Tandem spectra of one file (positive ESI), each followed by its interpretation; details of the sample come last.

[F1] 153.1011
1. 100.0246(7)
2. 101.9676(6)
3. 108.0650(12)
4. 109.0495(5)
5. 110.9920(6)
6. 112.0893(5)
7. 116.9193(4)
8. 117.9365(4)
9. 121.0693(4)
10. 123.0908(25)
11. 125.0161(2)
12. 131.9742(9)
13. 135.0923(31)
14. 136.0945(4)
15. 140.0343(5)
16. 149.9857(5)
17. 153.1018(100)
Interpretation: Tentative composition C8H13N2O+. This scan alone may not settle the call. Elutes at 66 s.

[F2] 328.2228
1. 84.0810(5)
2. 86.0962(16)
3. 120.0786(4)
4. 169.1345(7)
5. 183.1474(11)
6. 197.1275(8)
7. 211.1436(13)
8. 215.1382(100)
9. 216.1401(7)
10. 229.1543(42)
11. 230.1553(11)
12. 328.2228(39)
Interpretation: [M+H]+ of C16H29N3O4; a weak lead is CCC(C)C(NC(=O)C1CCCN1C(=O)C(N)C(C)C)C(=O)O or something close to it. Elutes at 138 s.
Assigned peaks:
  328.2228 C16H30N3O4+ (precursor)
  229.1543 C11H21N2O3+ (C5H9NO lost)
  215.1382 C10H19N2O3+ (C6H11NO lost)
  211.1436 C11H19N2O2+ (C5H11NO2 lost)
  197.1275 C10H17N2O2+ (C6H13NO2 lost)
  183.1474 C10H19N2O+ (C6H11NO3 lost)
  86.0962 C5H12N+
  84.0810 C5H10N+
Structure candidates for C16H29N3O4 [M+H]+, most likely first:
  Ile-Pro-Val, CCC(C)C(N)C(=O)N1CCCC1C(=O)NC(C(=O)O)C(C)C (28%)
  Leu-Pro-Val, CC(C)CC(N)C(=O)N1CCCC1C(=O)NC(C(=O)O)C(C)C (14%)
  Diprotin B, CC(C)CC(NC(=O)C1CCCN1C(=O)C(N)C(C)C)C(=O)O (8%)
  CCC(C)C(NC(=O)C1CCCN1C(=O)C(N)C(C)C)C(=O)O (6%)
  other (44%)

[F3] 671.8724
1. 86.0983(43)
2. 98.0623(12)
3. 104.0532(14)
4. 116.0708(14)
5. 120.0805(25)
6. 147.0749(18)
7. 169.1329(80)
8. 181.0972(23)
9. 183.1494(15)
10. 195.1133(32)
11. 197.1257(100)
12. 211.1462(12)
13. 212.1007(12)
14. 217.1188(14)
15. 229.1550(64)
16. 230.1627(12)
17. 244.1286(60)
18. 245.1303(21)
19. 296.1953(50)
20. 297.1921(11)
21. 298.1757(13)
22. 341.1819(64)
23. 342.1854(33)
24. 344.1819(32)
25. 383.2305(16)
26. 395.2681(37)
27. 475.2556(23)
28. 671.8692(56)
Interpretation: Fragments with one fitting formula: 147.0749 C5H11N2O3+, 120.0805 C8H10N+, 116.0708 C5H10NO2+. Elutes at 172 s.

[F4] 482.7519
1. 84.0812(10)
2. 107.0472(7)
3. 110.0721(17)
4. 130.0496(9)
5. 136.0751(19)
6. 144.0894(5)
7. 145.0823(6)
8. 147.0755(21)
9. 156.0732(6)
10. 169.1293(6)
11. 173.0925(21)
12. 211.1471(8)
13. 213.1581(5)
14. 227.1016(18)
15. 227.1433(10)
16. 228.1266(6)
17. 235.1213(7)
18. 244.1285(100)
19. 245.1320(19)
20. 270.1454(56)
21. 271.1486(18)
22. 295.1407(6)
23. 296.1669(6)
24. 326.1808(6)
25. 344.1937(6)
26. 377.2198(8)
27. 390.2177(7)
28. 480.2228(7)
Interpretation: Fragments with one fitting formula: 147.0755 C5H11N2O3+, 130.0496 C5H8NO3+, 84.0812 C5H10N+. Elutes at 128 s.

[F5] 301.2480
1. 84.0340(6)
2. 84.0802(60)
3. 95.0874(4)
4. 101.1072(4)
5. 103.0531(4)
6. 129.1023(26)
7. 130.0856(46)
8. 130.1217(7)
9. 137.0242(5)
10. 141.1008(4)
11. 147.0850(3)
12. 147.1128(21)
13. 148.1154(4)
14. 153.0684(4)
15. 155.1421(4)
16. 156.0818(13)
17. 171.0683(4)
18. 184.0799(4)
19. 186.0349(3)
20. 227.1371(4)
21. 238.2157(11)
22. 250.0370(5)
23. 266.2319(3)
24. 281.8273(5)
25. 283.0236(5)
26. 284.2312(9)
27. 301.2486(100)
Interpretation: [M+H]+ of C16H32N2O3; best candidate, uncertain: Lys-C10:0, CCCCCCCCCC(=O)NC(CCCCN)C(=O)O. Elutes at 176 s.
Assigned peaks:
  301.2486 C16H33N2O3+ (precursor)
  238.2157 C15H28NO+ (CH5NO2 lost)
  155.1421 C10H19O+ (C6H14N2O2 lost)
  147.1128 C6H15N2O2+ (C10H18O lost)
  141.1008 C7H13N2O+ (C9H20O2 lost)
  130.1217 C7H16NO+ (C9H17NO2 lost)
  130.0856 C6H12NO2+ (C10H21NO lost)
  129.1023 C6H13N2O+ (C10H20O2 lost)
  103.0531 C8H7+ (C8H26N2O3 lost)
  101.1072 C5H13N2+
  84.0802 C5H10N+
Structure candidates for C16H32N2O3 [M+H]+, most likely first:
  Lys-C10:0, CCCCCCCCCC(=O)NC(CCCCN)C(=O)O (54%)
  other (46%)

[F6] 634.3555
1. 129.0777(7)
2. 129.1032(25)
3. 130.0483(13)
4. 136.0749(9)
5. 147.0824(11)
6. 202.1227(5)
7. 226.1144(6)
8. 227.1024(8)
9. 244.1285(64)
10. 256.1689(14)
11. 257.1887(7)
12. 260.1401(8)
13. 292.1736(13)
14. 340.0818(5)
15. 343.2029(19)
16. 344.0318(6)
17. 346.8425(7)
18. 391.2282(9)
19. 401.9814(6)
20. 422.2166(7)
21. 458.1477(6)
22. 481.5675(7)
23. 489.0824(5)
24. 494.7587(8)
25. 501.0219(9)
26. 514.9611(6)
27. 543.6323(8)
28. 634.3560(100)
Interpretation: Likely formula C30H47N7O8 ([M+H]+, ion C30H48N7O8+). This scan alone may not settle the call. Elutes at 95 s.
Assigned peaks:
  634.3560 C30H48N7O8+ (precursor)
  257.1887 C18H25O+
  256.1689 C17H22NO+
  226.1144 C5H16N5O5+
  202.1227 C13H16NO+
  136.0749 C8H10NO+
Structure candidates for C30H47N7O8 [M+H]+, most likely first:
  CC(C)C(NC(=O)C(CCCCN)NC(=O)C(N)Cc1ccc(O)cc1)C(=O)N1CCCC1C(=O)NC(CCC(N)=O)C(=O)O (in silico) (11%)
  CC(C)C(NC(=O)C(Cc1ccc(O)cc1)NC(=O)C(N)CCCCN)C(=O)N1CCCC1C(=O)NC(CCC(N)=O)C(=O)O (in silico) (3%)
  other (86%)

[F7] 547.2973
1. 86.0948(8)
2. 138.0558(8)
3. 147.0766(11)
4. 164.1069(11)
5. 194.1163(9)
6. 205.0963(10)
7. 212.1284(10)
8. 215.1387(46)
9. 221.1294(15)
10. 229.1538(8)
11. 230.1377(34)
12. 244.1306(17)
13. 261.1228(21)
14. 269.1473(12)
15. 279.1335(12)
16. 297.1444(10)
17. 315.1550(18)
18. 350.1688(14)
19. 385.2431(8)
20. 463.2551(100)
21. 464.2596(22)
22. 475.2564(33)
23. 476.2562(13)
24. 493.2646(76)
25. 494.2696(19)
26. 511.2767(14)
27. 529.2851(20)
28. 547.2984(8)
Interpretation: Likely formula C24H42N4O10 ([M+H]+, ion C24H43N4O10+). Elutes at 142 s.
Assigned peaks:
  547.2984 C24H43N4O10+ (precursor)
  529.2851 C24H41N4O9+ (H2O lost)
  511.2767 C24H39N4O8+ (2 H2O lost)
  493.2646 C24H37N4O7+ (3 H2O lost)
  476.2562 C21H38N3O9+ (C3H5NO lost)
  475.2564 C24H35N4O6+ (H8O4 lost)
  385.2431 C18H33N4O5+ (C6H10O5 lost)
  315.1550 C14H23N2O6+
  297.1444 C14H21N2O5+
  279.1335 C14H19N2O4+
  269.1473 C13H21N2O4+
  261.1228 C14H17N2O3+
  230.1377 C11H20NO4+
  229.1538 C11H21N2O3+
  221.1294 C12H17N2O2+
  215.1387 C10H19N2O3+
  212.1284 C11H18NO3+
  205.0963 C11H13N2O2+
  194.1163 C11H16NO2+
  164.1069 C10H14NO+
  147.0766 C5H11N2O3+
  138.0558 C7H8NO2+

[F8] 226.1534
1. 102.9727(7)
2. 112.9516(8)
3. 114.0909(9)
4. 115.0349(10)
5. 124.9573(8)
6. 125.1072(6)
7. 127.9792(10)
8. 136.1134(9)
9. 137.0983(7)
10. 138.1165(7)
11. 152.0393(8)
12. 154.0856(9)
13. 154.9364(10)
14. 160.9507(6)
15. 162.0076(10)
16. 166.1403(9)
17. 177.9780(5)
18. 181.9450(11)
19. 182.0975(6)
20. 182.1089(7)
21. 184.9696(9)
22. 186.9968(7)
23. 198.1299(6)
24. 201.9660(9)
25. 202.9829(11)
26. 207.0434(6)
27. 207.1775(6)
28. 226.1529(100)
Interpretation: Tentative composition C11H20N3O2+. This scan alone may not settle the call. Elutes at 192 s.

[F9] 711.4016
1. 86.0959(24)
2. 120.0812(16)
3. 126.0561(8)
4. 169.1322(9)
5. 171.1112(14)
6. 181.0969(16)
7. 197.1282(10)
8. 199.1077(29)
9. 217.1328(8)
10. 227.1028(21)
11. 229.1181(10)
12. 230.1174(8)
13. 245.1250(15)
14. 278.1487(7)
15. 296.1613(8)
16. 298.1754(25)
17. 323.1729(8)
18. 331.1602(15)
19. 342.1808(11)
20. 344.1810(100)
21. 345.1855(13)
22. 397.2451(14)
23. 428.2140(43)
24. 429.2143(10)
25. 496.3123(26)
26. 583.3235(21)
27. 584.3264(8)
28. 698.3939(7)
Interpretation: Fragments with one fitting formula: 120.0812 C8H10N+, 86.0959 C5H12N+. Elutes at 171 s.

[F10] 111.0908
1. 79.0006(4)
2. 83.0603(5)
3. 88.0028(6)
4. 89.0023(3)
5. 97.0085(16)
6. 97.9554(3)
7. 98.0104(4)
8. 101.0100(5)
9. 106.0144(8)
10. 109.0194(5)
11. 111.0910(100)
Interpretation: Composition C6H11N2+; not identified further. This scan alone may not settle the call. Elutes at 598 s.

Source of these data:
Study organism: Homo sapiens
Instrument: maXis
Extract: SPE, 100% methanol elution
Strain: Lactobacillus jensenii EX849587VC03
Method: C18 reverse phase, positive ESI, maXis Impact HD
Setting: anaerobic
Medium: tryptic soy broth
Material: culture supernatant
Dataset: HMP cultures full set
Keywords: bacteria, cultures, gut
Repository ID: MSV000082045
